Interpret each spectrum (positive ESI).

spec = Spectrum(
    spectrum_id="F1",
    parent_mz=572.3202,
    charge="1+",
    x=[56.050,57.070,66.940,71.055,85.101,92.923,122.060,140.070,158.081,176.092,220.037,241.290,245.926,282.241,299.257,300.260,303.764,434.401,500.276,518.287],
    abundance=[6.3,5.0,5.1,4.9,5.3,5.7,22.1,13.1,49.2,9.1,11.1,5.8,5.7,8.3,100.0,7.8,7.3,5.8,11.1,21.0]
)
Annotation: Low-mass fragments fit 158.081 C7H12NO3+, 122.060 C7H8NO+, 85.101 C6H13+, 57.070 C4H9+, 56.050 C3H6N+. RT = 5.8 min

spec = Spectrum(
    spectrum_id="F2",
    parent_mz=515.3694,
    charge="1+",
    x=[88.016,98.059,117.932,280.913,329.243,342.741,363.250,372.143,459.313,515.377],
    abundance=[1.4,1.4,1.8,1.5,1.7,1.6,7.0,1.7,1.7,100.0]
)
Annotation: Tentative formulas, best first: C27H51N2O7+ (score 0.14, explains 40%). RT = 5.8 min

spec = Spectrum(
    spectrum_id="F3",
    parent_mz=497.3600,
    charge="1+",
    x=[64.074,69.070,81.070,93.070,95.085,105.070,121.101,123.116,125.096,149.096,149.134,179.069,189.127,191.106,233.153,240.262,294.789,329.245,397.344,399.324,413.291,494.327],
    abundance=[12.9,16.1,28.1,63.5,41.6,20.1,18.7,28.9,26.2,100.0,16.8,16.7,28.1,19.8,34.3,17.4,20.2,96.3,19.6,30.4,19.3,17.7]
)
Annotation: Tentative formulas, best first: C30H50NaO4+ (score 0.27, explains 73%). Low-mass fragments fit 125.096 C8H13O+, 123.116 C9H15+, 121.101 C9H13+, 105.070 C8H9+, 95.085 C7H11+, 93.070 C7H9+, 81.070 C6H9+, 69.070 C5H9+. RT = 5.8 min

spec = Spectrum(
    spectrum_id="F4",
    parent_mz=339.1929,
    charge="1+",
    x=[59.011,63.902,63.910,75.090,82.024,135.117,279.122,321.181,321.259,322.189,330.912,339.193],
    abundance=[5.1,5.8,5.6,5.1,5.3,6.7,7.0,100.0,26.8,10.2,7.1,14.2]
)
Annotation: Ion C20H28NaO3+, likely [M+Na]+ of C20H28O3; structure open. This scan alone may not settle the call. RT = 5.8 min.
Chance of each structure for C20H28O3 [M+Na]+: 35% CC(C)(O)c1ccc2c(c1)CCC1C(C)(C(=O)O)CCCC21C; 11% CC(C)c1ccc2c(c1)C(O)CC1C(C)(C(=O)O)CCCC21C; 54% not listed
Assigned peaks: m/z 135.117 C10H15+; m/z 321.181 C20H26NaO2+ loss of H2O; m/z 339.193 C20H28NaO3+ precursor

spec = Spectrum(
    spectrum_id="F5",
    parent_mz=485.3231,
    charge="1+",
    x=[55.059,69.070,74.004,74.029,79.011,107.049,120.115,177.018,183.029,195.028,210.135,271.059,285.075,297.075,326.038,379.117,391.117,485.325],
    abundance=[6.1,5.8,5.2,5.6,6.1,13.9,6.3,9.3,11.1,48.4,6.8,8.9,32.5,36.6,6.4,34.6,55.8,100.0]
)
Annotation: Best ion formula, uncertain: C28H46NaO5+. Another ion of the same compound would help confirm this. RT = 5.8 min

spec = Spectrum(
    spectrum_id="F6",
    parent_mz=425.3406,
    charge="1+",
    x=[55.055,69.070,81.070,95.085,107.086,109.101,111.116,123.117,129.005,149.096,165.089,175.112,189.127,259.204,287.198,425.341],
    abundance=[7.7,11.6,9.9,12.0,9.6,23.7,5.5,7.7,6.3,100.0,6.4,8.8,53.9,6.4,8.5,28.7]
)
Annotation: [M+H]+ of C29H44O2; best candidate, uncertain: alpha-Tocotrienol, CC(C)=CCCC(C)=CCCC(C)=CCCC1(C)CCc2c(C)c(O)c(C)c(C)c2O1. Class: Prenol lipids. RT = 5.8 min.
Chance of each structure for C29H44O2 [M+H]+: 63% alpha-Tocotrienol, CC(C)=CCCC(C)=CCCC(C)=CCCC1(C)CCc2c(C)c(O)c(C)c(C)c2O1; 37% not listed
Assigned peaks: m/z 55.055 C4H7+; m/z 69.070 C5H9+; m/z 81.070 C6H9+; m/z 95.085 C7H11+; m/z 107.086 C8H11+; m/z 109.101 C8H13+; m/z 111.116 C8H15+; m/z 123.117 C9H15+; m/z 149.096 C10H13O+; m/z 175.112 C12H15O+; m/z 189.127 C13H17O+; m/z 425.341 C29H45O2+ precursor

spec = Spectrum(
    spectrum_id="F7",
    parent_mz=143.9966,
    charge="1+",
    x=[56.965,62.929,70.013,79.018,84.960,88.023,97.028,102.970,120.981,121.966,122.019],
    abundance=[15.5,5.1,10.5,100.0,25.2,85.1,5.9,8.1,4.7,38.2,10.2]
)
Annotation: Low-mass fragments fit 97.028 C5H5O2+, 79.018 C5H3O+. RT = 5.9 min

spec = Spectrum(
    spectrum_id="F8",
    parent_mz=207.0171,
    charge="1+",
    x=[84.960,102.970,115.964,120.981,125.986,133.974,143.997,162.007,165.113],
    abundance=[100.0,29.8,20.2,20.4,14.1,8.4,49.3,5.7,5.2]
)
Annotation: Likely inorganic or metal-containing ion. RT = 5.9 min

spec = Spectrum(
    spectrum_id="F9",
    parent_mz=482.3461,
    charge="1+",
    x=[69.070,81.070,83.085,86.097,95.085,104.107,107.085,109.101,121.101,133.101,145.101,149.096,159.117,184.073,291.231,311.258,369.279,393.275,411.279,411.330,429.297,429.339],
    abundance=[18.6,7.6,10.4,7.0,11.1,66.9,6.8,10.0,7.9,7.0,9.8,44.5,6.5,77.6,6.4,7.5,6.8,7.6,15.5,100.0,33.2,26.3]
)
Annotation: Low-mass fragments fit 159.117 C12H15+, 149.096 C10H13O+, 145.101 C11H13+, 133.101 C10H13+, 121.101 C9H13+, 109.101 C8H13+, 107.085 C8H11+, 104.107 C5H14NO+, 95.085 C7H11+, 86.097 C5H12N+, 83.085 C6H11+, 81.070 C6H9+, 69.070 C5H9+. Possible markers: 104.107 (choline). RT = 5.9 min

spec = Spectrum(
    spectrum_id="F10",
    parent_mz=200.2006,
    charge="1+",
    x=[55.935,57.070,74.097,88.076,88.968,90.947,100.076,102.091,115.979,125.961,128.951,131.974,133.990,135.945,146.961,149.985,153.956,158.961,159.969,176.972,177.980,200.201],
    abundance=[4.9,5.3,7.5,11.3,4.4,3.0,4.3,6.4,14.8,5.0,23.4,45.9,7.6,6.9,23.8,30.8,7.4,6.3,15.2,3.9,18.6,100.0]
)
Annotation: Composition C12H26NO+; not identified further. This scan alone may not settle the call. Some main peaks are unassigned, so the spectrum may be mixed. RT = 6.0 min

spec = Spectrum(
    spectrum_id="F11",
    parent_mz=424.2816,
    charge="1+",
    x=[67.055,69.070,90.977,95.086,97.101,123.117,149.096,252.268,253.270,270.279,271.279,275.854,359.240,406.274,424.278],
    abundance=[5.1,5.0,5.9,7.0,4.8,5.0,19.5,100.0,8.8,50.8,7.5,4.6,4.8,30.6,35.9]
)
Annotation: Ion C20H43NO6P+, likely [M+H]+ of C20H42NO6P; structure open. Class: Glycerophospholipids. RT = 6.0 min.
Assigned peaks: m/z 67.055 C5H7+; m/z 69.070 C5H9+; m/z 95.086 C7H11+; m/z 97.101 C7H13+; m/z 123.117 C9H15+; m/z 149.096 C10H13O+; m/z 252.268 C17H34N+; m/z 270.279 C17H36NO+; m/z 424.278 C20H43NO6P+ precursor

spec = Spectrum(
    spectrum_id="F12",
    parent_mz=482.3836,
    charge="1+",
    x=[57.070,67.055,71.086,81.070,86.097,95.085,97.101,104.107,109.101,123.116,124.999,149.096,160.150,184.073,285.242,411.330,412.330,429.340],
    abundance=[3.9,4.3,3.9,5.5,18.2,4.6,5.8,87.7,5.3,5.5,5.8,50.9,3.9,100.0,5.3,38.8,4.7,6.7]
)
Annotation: Low-mass fragments fit 149.096 C10H13O+, 123.116 C9H15+, 109.101 C8H13+, 104.107 C5H14NO+, 97.101 C7H13+, 86.097 C5H12N+, 81.070 C6H9+. Possible markers: 104.107 (choline). RT = 6.0 min

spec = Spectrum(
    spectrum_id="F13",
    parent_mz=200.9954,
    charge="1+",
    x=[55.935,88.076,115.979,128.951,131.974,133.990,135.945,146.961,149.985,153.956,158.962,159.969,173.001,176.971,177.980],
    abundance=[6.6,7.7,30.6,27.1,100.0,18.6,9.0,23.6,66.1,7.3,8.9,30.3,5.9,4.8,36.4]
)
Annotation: Likely inorganic or metal-containing ion. RT = 6.0 min

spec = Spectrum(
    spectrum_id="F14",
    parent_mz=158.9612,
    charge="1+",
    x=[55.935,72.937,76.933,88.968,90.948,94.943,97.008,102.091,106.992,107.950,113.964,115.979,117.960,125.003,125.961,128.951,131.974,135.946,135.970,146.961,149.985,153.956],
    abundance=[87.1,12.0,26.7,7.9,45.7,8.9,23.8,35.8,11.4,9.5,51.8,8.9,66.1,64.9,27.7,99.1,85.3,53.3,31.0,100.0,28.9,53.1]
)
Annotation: Likely inorganic or metal-containing ion. RT = 6.0 min

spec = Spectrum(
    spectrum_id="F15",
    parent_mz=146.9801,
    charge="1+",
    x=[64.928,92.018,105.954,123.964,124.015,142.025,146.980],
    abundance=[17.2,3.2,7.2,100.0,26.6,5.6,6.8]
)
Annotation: Likely inorganic or metal-containing ion. This scan alone may not settle the call. RT = 6.0 min

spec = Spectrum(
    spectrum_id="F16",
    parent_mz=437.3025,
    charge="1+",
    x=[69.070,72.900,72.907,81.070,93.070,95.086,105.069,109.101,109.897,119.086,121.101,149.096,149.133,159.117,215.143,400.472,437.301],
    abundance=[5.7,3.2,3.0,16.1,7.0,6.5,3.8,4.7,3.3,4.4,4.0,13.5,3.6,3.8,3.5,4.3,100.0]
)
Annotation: Best ion formula, uncertain: C27H42NaO3+. RT = 6.0 min.
Chance of each structure for C27H42O3 [M+Na]+: 7% Delta4-dafachronate, CC(CCCC(C)C1CCC2C3CCC4=CC(=O)CCC4(C)C3CCC12C)C(=O)O; 4% delta7-Dafachronic acid, CC(CCCC(C)C1CCC2C3=CCC4CC(=O)CCC4(C)C3CCC21C)C(=O)O; 3% 3beta-hydroxycholest-5-en-7-one-26-al, CC(C=O)CCCC(C)C1CCC2C3C(=O)C=C4CC(O)CCC4(C)C3CCC12C; 86% not listed
Assigned peaks: m/z 69.070 C5H9+; m/z 81.070 C6H9+; m/z 93.070 C7H9+; m/z 95.086 C7H11+; m/z 105.069 C8H9+; m/z 109.101 C8H13+; m/z 119.086 C9H11+; m/z 121.101 C9H13+; m/z 149.096 C10H13O+; m/z 149.133 C11H17+; m/z 159.117 C12H15+; m/z 215.143 C15H19O+; m/z 437.301 C27H42NaO3+ precursor

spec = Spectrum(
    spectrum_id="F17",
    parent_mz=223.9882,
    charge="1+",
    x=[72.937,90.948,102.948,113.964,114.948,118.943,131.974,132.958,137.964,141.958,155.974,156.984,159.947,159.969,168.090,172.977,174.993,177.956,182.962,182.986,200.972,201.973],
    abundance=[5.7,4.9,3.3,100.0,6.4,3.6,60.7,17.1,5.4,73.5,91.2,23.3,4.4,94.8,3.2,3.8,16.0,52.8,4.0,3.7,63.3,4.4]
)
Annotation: Likely inorganic or metal-containing ion. RT = 6.0 min

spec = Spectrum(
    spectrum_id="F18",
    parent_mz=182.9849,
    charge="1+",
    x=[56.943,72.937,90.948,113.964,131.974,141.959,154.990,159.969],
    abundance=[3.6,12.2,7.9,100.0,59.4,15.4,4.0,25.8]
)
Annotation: Likely inorganic or metal-containing ion. RT = 6.1 min

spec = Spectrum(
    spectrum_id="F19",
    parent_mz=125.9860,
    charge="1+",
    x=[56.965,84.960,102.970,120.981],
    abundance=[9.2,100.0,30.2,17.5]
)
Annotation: Likely calcium adduct ion: CaC3H4NO2+. RT = 6.1 min

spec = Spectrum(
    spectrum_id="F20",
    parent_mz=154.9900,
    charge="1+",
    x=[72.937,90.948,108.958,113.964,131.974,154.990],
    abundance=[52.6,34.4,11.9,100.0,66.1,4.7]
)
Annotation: Likely inorganic or metal-containing ion. RT = 6.1 min

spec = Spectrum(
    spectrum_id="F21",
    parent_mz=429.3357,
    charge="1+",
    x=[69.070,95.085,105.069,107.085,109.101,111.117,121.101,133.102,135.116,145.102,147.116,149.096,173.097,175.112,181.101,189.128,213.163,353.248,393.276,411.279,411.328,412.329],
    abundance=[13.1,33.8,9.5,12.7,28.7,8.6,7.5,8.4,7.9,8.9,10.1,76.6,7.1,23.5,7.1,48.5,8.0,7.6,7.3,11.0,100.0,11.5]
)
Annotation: Low-mass fragments fit 149.096 C10H13O+, 147.116 C11H15+, 133.102 C10H13+, 121.101 C9H13+, 111.117 C8H15+, 109.101 C8H13+, 107.085 C8H11+, 105.069 C8H9+, 95.085 C7H11+, 69.070 C5H9+. RT = 6.1 min

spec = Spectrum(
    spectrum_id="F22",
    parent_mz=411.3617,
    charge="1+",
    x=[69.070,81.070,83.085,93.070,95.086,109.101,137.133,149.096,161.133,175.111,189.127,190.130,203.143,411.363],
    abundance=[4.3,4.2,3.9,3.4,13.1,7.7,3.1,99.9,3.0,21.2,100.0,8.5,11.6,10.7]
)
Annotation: [M+H]+ of C29H46O; a weak lead is CC(C)=CCCC(C)CCCC(C)=CCCC1(C)CCc2cc(C)c(C)c(C)c2O1 or something close to it. RT = 6.1 min.
Chance of each structure: 9% CC(C)=CCCC(C)CCCC(C)=CCCC1(C)CCc2cc(C)c(C)c(C)c2O1 as [M+H]+; 6% CC(C)=CCCC(C)CCCC(C)CCCC1(C)CCc2c(C)c(O)c(C)c(C)c2O1 as [M+H-H2O]+; 3% CC(C)=CCCC(C)CCCC(C)=CCCC1(C)CCc2c(C)cc(C)c(C)c2O1 as [M+H]+ (in silico); 82% not listed
Assigned peaks: m/z 69.070 C5H9+; m/z 81.070 C6H9+; m/z 95.086 C7H11+; m/z 109.101 C8H13+; m/z 149.096 C10H13O+; m/z 175.111 C12H15O+; m/z 189.127 C13H17O+; m/z 203.143 C14H19O+; m/z 411.363 C29H47O+ precursor

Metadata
Organism: Rattus norvegicus
MS platform: maXis
Material: feces
Method: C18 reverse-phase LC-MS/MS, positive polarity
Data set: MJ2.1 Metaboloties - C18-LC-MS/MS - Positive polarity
Tags: MJ2.1 metabolites
Accession: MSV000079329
